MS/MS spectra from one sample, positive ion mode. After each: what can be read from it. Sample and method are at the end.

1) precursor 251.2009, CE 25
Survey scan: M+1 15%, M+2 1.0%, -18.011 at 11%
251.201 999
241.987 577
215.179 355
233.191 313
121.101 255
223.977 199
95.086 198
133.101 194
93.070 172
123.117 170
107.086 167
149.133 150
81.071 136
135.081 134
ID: Composition C16H27O2+; not identified further. Elutes at 1274 s.
Peak formulas, by exact mass: m/z 251.201 C16H27O2+ precursor; m/z 233.191 C16H25O+ loss of H2O; m/z 149.133 C11H17+ loss of C5H10O2; m/z 135.081 C9H11O+ loss of C7H16O; m/z 133.101 C10H13+ loss of C6H14O2; m/z 123.117 C9H15+ loss of C7H12O2; m/z 121.101 C9H13+ loss of C7H14O2; m/z 107.086 C8H11+ loss of C8H16O2; m/z 95.086 C7H11+ loss of C9H16O2; m/z 93.070 C7H9+ loss of C9H18O2; m/z 81.071 C6H9+ loss of C10H18O2

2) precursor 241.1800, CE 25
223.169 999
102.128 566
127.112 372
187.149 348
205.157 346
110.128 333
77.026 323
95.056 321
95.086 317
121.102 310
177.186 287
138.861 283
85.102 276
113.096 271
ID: Tentative composition C14H25O3+. The spectrum may be mixed. Elutes at 1274 s.
Ranked candidates for C14H24O3 [M+H]+: 10-hydroxy-14-methyl-1-oxacyclotetradec-8-en-2-one, CC1CCCC(O)C=CCCCCCC(=O)O1, p=0.08; 11-hydroxy-1-oxacyclopentadec-12-en-2-one, O=C1CCCCCCCCC(O)C=CCCO1, p=0.04; other, p=0.88
Peak formulas, by exact mass: m/z 223.169 C14H23O2+ loss of H2O; m/z 187.149 C14H19+ loss of 3 H2O; m/z 127.112 C8H15O+ loss of C6H10O2; m/z 121.102 C9H13+ loss of C5H12O3; m/z 113.096 C7H13O+ loss of C7H12O2; m/z 95.086 C7H11+ loss of C7H14O3; m/z 85.102 C6H13+ loss of C8H12O3

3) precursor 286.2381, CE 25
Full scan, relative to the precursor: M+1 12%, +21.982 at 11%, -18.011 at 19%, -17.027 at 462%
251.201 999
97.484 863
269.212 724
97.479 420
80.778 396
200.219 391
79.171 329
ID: Composition C16H32NO3+; not identified further. Some main peaks are unassigned, so the spectrum may be mixed. Elutes at 1275 s.

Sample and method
Species: Homo sapiens
Acquired on: Thermo Q Exactive Orbitrap
Sample metadata: blank or medium control
Strain: RCC4
Material: renal cancer cells
Extract: methanol-chloroform lipid extraction
Genotype: control shRNA (shNC)
Method: positive ion mode
Medium: DMEM with 10% fetal bovine serum
Study: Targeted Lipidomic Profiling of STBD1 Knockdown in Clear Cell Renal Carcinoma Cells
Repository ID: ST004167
